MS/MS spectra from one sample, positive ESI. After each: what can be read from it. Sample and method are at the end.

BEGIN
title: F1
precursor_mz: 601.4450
118.892, 0.03
147.120, 0.03
153.175, 0.03
167.108, 0.02
209.113, 0.03
234.126, 0.03
239.050, 0.03
257.287, 0.03
291.146, 0.02
301.182, 0.02
315.162, 0.03
317.173, 1.00 (C19H25O4+)
318.177, 0.21
319.190, 0.10 (C19H27O4+)
319.222, 0.04
319.792, 0.03
343.194, 0.03
347.223, 0.04 (C21H31O4+)
535.391, 0.03
598.420, 0.04
599.425, 0.08
601.443, 0.16 (C37H61O6+ (precursor))
END
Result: Tentative composition C37H61O6+. This scan alone may not settle the call. Observed at 8.7 min.

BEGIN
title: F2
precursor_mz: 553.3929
263.203, 0.06 (C14H31O2S+)
264.203, 0.01
312.172, 0.02
313.182, 1.00
314.183, 0.18
315.177, 0.06
553.392, 0.27 (C30H58NaO5S+ (precursor))
END
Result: C30H58NaO5S+; most likely C30H58O5S as [M+Na]+. No structure assigned. Observed at 8.7 min.
Chance of each structure for C30H58O5S [M+Na]+: Didodecyl 3,3'-sulphinylbispropionate, CCCCCCCCCCCCOC(=O)CC[S+]([O-])CCC(=O)OCCCCCCCCCCCC: 37% | something else: 63%

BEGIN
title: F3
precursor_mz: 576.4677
105.001, 1.00 (C3H5O2S+)
106.999, 0.17
134.953, 0.08
139.937, 0.08
153.074, 0.13
159.014, 0.12
167.064, 0.08
169.196, 0.12 (C12H25+)
172.854, 0.09
177.021, 0.17
192.203, 0.09
273.189, 0.33 (C15H29O2S+)
291.197, 0.29 (C15H31O3S+)
292.150, 0.11
292.178, 0.14
345.211, 0.54
346.225, 0.19
363.222, 0.18 (C18H35O5S+)
531.404, 0.18 (C30H59O5S+ (loss of C2H7N))
532.416, 0.09
556.699, 0.08
574.419, 0.11
END
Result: Tentative composition C32H66NO5S+. Observed at 8.7 min.

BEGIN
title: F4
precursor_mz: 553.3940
263.198, 0.09 (C15H28NaO2+)
264.207, 0.01
312.177, 0.03
313.183, 1.00 (C17H29O3S+)
314.186, 0.24
314.224, 0.02
315.180, 0.05
553.392, 0.28 (C30H58NaO5S+ (precursor))
END
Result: Tentative composition C30H58NaO5S+. Observed at 8.7 min.
Chance of each structure for C30H58O5S [M+Na]+: Didodecyl 3,3'-sulphinylbispropionate, CCCCCCCCCCCCOC(=O)CC[S+]([O-])CCC(=O)OCCCCCCCCCCCC: 35% | something else: 65%

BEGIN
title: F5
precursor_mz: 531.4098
66.055, 0.09
101.931, 0.09
105.001, 1.00 (C3H5O2S+)
106.006, 0.09
129.987, 0.10
133.040, 0.11
177.027, 0.14
185.103, 0.09
189.096, 0.11
195.026, 0.09
203.111, 0.09 (C10H19O2S+)
209.054, 0.12
235.136, 0.13 (C11H23O3S+)
244.128, 0.12 (C16H20S+•)
250.147, 0.11
276.177, 0.13
291.154, 0.10
321.295, 0.12
345.210, 0.15 (C18H33O4S+ (loss of C12H26O))
346.220, 0.17
529.378, 0.15
531.402, 0.14 (C30H59O5S+ (precursor))
END
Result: C30H59O5S+; most likely C30H58O5S as [M+H]+. No structure assigned. This scan alone may not settle the call. Observed at 8.7 min.
Chance of each structure for C30H58O5S [M+H]+: Didodecyl 3,3'-sulphinylbispropionate, CCCCCCCCCCCCOC(=O)CC[S+]([O-])CCC(=O)OCCCCCCCCCCCC: 24% | something else: 76%

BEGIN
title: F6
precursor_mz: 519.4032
77.082, 0.04
92.054, 0.04
110.065, 0.04
135.096, 0.04
151.105, 0.03
154.087, 0.03
177.879, 0.04
182.907, 0.03
193.078, 0.04
195.142, 0.03
203.922, 0.03
216.206, 0.03
260.259, 0.03
261.958, 0.03
263.163, 1.00 (C16H23O3+)
264.105, 0.04
264.164, 0.13
264.205, 0.07
265.169, 0.09
517.255, 0.03
517.380, 0.07
519.405, 0.19 (C32H55O5+ (precursor))
END
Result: Tentative composition C32H55O5+. This scan alone may not settle the call. Observed at 8.8 min.

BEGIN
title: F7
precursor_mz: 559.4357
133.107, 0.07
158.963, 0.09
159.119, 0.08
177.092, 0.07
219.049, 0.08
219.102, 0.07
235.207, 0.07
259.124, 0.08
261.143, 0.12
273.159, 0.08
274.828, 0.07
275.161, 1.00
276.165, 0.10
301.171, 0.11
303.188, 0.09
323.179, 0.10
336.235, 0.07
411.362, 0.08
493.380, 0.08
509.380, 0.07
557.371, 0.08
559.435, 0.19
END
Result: Ion formula C35H59O5+; adduct and structure open. This scan alone may not settle the call. Some main peaks are unassigned, so the spectrum may be mixed. Observed at 8.8 min.

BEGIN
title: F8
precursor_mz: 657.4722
180.121, 0.08
206.105, 0.08
226.949, 0.07
233.117, 0.08 (C14H17O3+)
295.078, 0.07 (C12H16NaO7+)
331.196, 0.08
347.215, 0.09
373.192, 0.08
373.229, 0.10
375.216, 0.11
377.227, 0.09
399.210, 0.08
401.229, 1.00 (C22H34NaO5+)
402.231, 0.49
402.292, 0.07
403.245, 0.16 (C22H36NaO5+)
525.417, 0.07 (C31H57O6+ (loss of C7H9NaO))
543.436, 0.08 (C33H60NaO4+ (loss of C5H6O3))
589.449, 0.10 (C36H61O6+ (loss of C2H5NaO))
651.392, 0.07
655.465, 0.13
657.471, 0.36 (C38H66NaO7+ (precursor))
END
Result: Tentative composition C38H66NaO7+. This scan alone may not settle the call. Observed at 8.8 min.

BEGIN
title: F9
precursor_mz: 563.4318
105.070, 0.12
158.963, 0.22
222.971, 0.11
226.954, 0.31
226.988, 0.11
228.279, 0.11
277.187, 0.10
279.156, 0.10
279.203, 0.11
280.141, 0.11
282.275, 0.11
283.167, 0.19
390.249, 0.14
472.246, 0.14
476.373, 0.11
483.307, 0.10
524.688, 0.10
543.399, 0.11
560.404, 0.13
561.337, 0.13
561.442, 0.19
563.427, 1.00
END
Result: By mass alone: 105.070 C8H9+. Observed at 8.9 min.

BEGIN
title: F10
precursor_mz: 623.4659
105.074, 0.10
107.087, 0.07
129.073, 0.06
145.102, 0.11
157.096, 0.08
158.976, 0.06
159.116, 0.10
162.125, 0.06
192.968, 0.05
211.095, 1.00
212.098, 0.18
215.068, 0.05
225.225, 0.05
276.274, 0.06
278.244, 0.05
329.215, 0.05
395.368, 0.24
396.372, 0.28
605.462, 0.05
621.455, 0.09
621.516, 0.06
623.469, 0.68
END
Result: By mass alone: 145.102 C11H13+, 107.087 C8H11+. Observed at 8.9 min.

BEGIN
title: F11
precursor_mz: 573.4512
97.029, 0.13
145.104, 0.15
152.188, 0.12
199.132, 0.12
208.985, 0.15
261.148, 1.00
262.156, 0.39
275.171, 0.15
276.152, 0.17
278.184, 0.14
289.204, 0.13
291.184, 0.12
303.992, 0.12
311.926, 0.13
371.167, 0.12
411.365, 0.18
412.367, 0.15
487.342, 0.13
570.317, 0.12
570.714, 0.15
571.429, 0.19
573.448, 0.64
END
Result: Tentative composition C36H61O5+. Observed at 9.0 min.

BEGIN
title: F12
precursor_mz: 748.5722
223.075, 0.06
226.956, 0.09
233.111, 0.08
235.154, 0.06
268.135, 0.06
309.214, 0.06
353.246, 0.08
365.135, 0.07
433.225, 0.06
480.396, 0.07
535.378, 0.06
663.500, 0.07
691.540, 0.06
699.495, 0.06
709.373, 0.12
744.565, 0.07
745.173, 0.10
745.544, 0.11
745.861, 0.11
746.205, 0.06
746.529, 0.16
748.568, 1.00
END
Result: Tentative composition C44H78NO8+. Observed at 9.0 min.

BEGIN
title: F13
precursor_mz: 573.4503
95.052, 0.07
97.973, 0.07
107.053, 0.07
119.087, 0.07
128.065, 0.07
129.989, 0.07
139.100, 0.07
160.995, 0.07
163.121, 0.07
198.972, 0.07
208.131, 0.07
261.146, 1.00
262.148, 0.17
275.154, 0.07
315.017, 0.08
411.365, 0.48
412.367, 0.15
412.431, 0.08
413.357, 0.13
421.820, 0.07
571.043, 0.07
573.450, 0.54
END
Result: Tentative composition C36H61O5+. This scan alone may not settle the call. Observed at 9.0 min.

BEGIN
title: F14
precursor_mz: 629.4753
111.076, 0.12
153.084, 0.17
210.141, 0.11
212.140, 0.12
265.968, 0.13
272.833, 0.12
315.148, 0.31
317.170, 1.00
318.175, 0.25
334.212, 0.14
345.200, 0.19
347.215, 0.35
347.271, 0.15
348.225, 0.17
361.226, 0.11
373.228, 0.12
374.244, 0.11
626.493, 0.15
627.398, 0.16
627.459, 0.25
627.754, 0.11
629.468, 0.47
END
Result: Tentative composition C39H65O6+. This scan alone may not settle the call. Some main peaks are unassigned, so the spectrum may be mixed. Observed at 9.2 min.

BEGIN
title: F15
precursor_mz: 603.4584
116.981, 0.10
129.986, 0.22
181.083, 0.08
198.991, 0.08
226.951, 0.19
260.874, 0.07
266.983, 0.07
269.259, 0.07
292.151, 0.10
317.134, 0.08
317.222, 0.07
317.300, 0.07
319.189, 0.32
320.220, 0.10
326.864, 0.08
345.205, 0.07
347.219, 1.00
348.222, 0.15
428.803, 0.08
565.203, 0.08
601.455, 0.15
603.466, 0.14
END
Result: Tentative composition C37H63O6+. This scan alone may not settle the call. Observed at 9.2 min.

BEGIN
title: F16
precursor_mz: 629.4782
133.109, 0.08
184.897, 0.11
191.031, 0.08
193.048, 0.08
193.128, 0.09
271.171, 0.09 (C18H23O2+)
277.342, 0.08
282.274, 0.08
293.314, 0.07
315.146, 0.07
315.188, 0.08
317.031, 0.10
317.174, 1.00 (C19H25O4+)
318.178, 0.25
347.221, 0.33 (C21H31O4+)
348.221, 0.26
375.251, 0.12 (C23H35O4+)
561.451, 0.08 (C35H61O5+ (loss of C4H4O))
589.970, 0.08
626.514, 0.30
627.460, 0.25
627.950, 0.08
END
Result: Tentative composition C39H65O6+. This scan alone may not settle the call. Observed at 9.2 min.

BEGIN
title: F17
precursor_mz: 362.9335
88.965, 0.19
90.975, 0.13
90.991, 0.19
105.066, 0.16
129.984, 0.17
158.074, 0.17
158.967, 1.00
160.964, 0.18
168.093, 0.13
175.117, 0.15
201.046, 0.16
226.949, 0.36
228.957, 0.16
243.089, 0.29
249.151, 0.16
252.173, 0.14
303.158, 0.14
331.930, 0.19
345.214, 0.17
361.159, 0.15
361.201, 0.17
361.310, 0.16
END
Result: By mass alone: 105.066 C3H9N2O2+. Observed at 9.3 min.

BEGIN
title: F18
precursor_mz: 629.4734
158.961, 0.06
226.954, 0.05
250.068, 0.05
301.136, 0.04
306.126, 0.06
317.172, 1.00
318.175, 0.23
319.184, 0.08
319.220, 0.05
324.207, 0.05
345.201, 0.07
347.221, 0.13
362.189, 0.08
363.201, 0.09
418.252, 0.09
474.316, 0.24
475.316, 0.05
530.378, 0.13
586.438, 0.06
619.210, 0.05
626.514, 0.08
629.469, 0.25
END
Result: Tentative composition C39H65O6+. This scan alone may not settle the call. Observed at 9.3 min.

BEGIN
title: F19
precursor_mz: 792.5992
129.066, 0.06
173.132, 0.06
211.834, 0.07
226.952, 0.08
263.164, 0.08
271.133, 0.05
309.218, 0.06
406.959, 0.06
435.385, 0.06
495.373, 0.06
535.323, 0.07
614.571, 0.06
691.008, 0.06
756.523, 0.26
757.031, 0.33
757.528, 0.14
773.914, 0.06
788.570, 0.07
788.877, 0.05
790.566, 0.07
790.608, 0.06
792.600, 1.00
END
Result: Tentative composition C44H83NNaO9+. Another ion of the same compound would help confirm this. Observed at 9.4 min.

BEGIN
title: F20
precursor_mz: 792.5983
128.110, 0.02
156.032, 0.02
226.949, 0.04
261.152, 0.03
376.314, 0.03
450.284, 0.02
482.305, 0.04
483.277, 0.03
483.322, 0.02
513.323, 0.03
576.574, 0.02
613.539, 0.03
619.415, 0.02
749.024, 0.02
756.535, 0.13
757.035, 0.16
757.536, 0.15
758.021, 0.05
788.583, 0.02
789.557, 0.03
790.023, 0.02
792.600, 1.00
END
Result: Tentative composition C44H83NNaO9+. Another ion of the same compound would help confirm this. Observed at 9.4 min.

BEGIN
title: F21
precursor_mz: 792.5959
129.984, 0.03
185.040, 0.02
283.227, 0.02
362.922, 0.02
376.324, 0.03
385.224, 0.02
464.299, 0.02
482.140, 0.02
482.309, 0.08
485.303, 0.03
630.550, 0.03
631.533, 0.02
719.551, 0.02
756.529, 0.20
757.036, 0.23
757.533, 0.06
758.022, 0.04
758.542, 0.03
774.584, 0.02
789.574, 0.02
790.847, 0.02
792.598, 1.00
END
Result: Tentative composition C44H83NNaO9+. Another ion of the same compound would help confirm this. Observed at 9.4 min.

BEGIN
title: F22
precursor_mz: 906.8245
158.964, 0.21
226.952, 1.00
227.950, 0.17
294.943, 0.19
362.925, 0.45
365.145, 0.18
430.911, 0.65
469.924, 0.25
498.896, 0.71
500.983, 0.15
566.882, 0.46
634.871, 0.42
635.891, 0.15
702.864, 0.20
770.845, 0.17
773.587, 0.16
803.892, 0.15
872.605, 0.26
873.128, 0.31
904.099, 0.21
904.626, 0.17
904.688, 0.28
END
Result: Reads as salt cluster ion (C13H13O26Na14+). This scan alone may not settle the call. Observed at 9.5 min.

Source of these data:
Source given for the study: Homo sapiens
MS platform: maXis
Study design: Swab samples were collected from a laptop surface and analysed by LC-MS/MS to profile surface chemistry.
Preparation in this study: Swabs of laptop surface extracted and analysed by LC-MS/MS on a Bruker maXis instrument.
Setting: laptop surface
Material: laptop surface swab
Reinjection: yes
Data set: laptop v3
Repository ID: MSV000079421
